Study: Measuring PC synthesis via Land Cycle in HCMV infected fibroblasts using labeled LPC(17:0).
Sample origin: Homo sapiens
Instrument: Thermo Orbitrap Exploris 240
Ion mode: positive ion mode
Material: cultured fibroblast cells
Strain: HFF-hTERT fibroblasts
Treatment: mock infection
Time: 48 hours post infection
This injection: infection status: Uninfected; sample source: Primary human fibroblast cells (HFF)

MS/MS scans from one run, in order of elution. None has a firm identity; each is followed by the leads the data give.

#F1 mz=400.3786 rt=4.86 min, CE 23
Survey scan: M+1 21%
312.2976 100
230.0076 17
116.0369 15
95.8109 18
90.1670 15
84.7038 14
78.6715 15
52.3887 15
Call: Best ion formula, uncertain: C24H50NO3+. Much of the strong signal is not assigned to this ion.

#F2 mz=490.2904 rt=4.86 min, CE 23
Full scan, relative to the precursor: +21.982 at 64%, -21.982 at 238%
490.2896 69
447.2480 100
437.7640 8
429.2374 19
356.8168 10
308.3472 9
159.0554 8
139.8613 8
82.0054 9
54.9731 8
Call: A weak lead: LPE 17:0, C22H46NO7P, [M+Na]+.
Annotated peaks: m/z 429.2374 C20H39NaO6P+; m/z 447.2480 C20H41NaO7P+; m/z 490.2896 C22H46NNaO7P+ (precursor)

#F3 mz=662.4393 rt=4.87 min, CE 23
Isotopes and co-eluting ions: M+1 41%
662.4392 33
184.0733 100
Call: C34H65NO9P+; most likely C34H66NO10P as [M+H-H2O]+. No structure assigned. This scan alone may not settle the call.
Annotated peaks: m/z 184.0733 C5H15NO4P+; m/z 662.4392 C34H65NO9P+ (precursor)

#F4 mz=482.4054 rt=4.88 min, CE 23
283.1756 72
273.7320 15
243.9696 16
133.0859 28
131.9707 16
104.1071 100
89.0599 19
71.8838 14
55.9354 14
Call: The ion is C25H56NO7+. Class: Organooxygen compounds. This scan alone may not settle the call. The spectrum may be mixed.
Annotated peaks: m/z 283.1756 C12H27O7+

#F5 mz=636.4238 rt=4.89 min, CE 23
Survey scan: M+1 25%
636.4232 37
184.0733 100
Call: Best ion formula, uncertain: C32H63NO9P+.
Annotated peaks: m/z 184.0733 C5H15NO4P+; m/z 636.4232 C32H63NO9P+ (precursor)
Candidates for C32H63NO9P [M]+, with the chance of each: CCCCCCCCCCCCCCCC(=O)OCCC(COP(=O)(O)OCC[N+](C)(C)C)OC(=O)CCCCCC=O (13%); CCCCCC=CCC=CCCCCCCCCCC(=O)OCC(COP(=O)(O)OCC[N+](C)(C)C)OCOCCOC (4%); none of these (83%)

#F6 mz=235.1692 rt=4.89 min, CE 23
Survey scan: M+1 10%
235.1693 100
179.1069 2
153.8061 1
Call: The ion is C15H23O2+. This scan alone may not settle the call.
Annotated peaks: m/z 179.1069 C11H15O2+; m/z 235.1693 C15H23O2+ (precursor)

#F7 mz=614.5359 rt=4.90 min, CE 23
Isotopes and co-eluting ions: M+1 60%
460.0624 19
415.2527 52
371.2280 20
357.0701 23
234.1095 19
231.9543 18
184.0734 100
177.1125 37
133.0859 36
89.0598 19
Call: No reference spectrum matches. Formula: undetermined.

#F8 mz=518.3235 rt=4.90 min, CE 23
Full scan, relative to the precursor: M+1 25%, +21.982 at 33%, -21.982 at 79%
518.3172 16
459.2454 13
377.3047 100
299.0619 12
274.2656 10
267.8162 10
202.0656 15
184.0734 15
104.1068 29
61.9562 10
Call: The ion is C26H49NO7P+. Class: Glycerophospholipids. This scan alone may not settle the call.
Annotated peaks: m/z 104.1068 C5H14NO+; m/z 184.0734 C5H15NO4P+; m/z 202.0656 C15H8N+; m/z 377.3047 C24H41O3+

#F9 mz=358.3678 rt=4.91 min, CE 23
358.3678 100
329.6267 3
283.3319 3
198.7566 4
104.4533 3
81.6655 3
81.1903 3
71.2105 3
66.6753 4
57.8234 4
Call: Best ion formula, uncertain: C22H48NO2+. This scan alone may not settle the call. The spectrum may be mixed.

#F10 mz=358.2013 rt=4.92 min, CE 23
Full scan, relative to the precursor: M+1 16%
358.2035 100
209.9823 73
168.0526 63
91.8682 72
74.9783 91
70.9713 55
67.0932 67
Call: Best ion formula, uncertain: C21H28NO4+. This scan alone may not settle the call.

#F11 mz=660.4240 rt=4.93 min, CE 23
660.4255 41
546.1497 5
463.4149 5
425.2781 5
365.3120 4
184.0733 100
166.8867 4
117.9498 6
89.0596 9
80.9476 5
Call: A weak lead: PS O-28:3, C34H62NO9P, [M+H]+. This scan alone may not settle the call.
Annotated peaks: m/z 184.0733 C5H15NO4P+; m/z 463.4149 C30H55O3+; m/z 660.4255 C34H63NO9P+ (precursor)

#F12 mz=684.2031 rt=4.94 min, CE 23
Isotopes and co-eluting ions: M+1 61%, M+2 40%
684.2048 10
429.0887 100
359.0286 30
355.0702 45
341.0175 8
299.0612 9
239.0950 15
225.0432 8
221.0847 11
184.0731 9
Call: Likely siloxane background ion.

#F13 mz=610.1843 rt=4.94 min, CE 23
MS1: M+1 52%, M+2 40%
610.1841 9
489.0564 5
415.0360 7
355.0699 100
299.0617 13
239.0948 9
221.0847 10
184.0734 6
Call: Likely siloxane background ion.

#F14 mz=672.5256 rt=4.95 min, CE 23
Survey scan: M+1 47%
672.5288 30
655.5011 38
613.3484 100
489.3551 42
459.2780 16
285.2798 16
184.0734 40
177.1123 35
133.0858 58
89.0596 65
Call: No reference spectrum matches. Formula: undetermined.

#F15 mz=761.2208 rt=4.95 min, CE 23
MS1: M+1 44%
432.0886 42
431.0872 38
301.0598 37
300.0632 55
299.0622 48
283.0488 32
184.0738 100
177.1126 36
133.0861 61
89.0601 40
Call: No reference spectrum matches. Formula: undetermined.

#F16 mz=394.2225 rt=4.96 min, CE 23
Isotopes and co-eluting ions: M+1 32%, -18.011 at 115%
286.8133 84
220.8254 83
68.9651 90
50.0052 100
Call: Best ion formula, uncertain: C21H32NO6+. This ion alone may not settle the call. Much of the strong signal is not assigned to this ion.

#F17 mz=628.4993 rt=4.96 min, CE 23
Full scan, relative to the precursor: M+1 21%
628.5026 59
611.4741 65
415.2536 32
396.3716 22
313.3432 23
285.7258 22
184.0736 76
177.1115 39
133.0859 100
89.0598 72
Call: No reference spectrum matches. Formula: undetermined.

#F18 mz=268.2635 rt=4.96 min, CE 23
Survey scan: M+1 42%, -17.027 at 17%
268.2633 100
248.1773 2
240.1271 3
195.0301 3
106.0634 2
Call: Best ion formula, uncertain: C17H34NO+. This scan alone may not settle the call.

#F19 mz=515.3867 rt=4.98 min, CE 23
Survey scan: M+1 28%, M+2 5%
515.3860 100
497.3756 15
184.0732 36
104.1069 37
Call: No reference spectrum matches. Candidate ion formulas, none certain: C28H55N2O4S+ 0.32. Mass differences fit H2O to 497.3756.

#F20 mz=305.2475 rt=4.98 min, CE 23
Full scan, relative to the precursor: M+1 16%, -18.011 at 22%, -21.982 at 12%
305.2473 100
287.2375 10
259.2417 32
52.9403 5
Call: C20H33O2+; most likely C20H32O2 as [M+H]+. No structure assigned. Class: Prenol lipids.
Annotated peaks: m/z 259.2417 C19H31+; m/z 287.2375 C20H31O+; m/z 305.2473 C20H33O2+ (precursor)
Candidates for C20H32O2 [M+H]+, with the chance of each: 8-Abietenic acid, CC(C)C1CCC2=C(CCC3C(C)(C(=O)O)CCCC23C)C1 (15%); CCC1(C)CCC2=C(CCC3C(C)(C(=O)O)CCCC23C)C1 (7%); Dihydroisopimaric acid, CCC1(C)CCC2C(=CCC3C(C)(C(=O)O)CCCC23C)C1 (4%); none of these (74%)

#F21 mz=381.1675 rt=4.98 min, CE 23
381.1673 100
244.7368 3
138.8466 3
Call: Best ion formula, uncertain: C21H26NaO5+. This ion alone may not settle the call. The spectrum may be mixed.

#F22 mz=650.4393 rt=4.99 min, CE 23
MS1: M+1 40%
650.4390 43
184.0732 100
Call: The ion is C33H65NO9P+. Class: Glycerophospholipids. This scan alone may not settle the call.
Annotated peaks: m/z 184.0732 C5H15NO4P+; m/z 650.4390 C33H65NO9P+ (precursor)

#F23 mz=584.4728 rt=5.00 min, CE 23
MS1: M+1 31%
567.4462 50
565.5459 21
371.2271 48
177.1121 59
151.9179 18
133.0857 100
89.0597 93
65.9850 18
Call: Tentatively CCCCCCCCCCCCCCOCCOCCOCCOCCOCCOCCOCCOCCO or a related isomer (C30H62O9, [M+NH4]+).
Annotated peaks: m/z 89.0597 C4H9O2+; m/z 133.0857 C6H13O3+; m/z 177.1121 C8H17O4+; m/z 371.2271 C16H35O9+; m/z 567.4462 C30H63O9+
Candidates for C30H62O9 [M+NH4]+, with the chance of each: CCCCCCCCCCCCCCOCCOCCOCCOCCOCCOCCOCCOCCO (35%); none of these (65%)

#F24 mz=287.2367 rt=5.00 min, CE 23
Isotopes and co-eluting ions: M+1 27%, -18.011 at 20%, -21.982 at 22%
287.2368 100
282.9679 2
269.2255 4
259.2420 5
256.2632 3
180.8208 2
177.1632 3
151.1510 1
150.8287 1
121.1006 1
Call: Best ion formula, uncertain: C20H31O+.

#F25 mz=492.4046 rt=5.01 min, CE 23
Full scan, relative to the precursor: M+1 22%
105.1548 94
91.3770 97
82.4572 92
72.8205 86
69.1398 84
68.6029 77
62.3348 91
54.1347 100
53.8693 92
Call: Best ion formula, uncertain: C30H54NO4+. This scan alone may not settle the call. Much of the strong signal is not assigned to this ion.

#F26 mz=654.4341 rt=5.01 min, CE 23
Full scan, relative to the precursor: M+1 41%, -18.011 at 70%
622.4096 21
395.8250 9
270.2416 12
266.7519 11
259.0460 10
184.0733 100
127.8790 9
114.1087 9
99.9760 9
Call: Best ion formula, uncertain: C32H65NO10P+. This ion alone may not settle the call.
Annotated peaks: m/z 184.0733 C5H15NO4P+

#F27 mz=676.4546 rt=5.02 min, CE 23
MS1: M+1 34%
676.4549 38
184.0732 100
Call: The ion is C35H67NO9P+. Class: Glycerophospholipids. This scan alone may not settle the call.
Annotated peaks: m/z 184.0732 C5H15NO4P+; m/z 676.4549 C35H67NO9P+ (precursor)

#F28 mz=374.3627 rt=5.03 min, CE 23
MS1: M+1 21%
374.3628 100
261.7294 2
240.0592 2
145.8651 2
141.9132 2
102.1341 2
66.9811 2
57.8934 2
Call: Best ion formula, uncertain: C22H48NO3+. This scan alone may not settle the call.

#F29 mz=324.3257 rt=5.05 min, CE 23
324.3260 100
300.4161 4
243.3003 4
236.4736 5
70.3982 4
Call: The ion is C21H42NO+. May be an in-source fragment.

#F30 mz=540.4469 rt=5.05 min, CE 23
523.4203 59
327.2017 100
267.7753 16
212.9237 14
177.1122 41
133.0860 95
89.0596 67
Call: Tentatively CCCCCCCCCCCCCCOCCOCCOCCOCCOCCOCCOCCO or a related isomer (C28H58O8, [M+NH4]+). Class: Organooxygen compounds.
Annotated peaks: m/z 327.2017 C14H31O8+; m/z 523.4203 C28H59O8+
Candidates for C28H58O8 [M+NH4]+, with the chance of each: CCCCCCCCCCCCCCOCCOCCOCCOCCOCCOCCOCCO (35%); none of these (65%)

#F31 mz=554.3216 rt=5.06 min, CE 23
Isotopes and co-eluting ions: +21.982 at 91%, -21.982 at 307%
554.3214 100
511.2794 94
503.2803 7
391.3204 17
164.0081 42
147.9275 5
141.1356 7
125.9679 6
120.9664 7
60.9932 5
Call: Likely the lipid PE O-22:3 (C27H50NO7P, [M+Na]+).
Annotated peaks: m/z 164.0081 C2H8NNaO4P+; m/z 391.3204 C25H43O3+; m/z 511.2794 C25H45NaO7P+; m/z 554.3214 C27H50NNaO7P+ (precursor)

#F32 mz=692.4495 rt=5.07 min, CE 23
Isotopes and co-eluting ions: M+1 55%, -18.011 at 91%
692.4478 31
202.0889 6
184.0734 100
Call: C35H67NO10P+; most likely C35H66NO10P as [M+H]+. No structure assigned. Class: Glycerophospholipids.
Annotated peaks: m/z 184.0734 C5H15NO4P+; m/z 692.4478 C35H67NO10P+ (precursor)

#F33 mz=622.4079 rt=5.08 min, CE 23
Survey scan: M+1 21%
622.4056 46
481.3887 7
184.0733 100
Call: Best ion formula, uncertain: C31H61NO9P+. Class: Glycerophospholipids.
Annotated peaks: m/z 184.0733 C5H15NO4P+; m/z 481.3887 C29H53O5+; m/z 622.4056 C31H61NO9P+ (precursor)

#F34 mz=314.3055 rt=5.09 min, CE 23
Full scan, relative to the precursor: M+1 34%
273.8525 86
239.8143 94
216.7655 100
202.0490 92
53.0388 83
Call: Best ion formula, uncertain: C19H40NO2+.
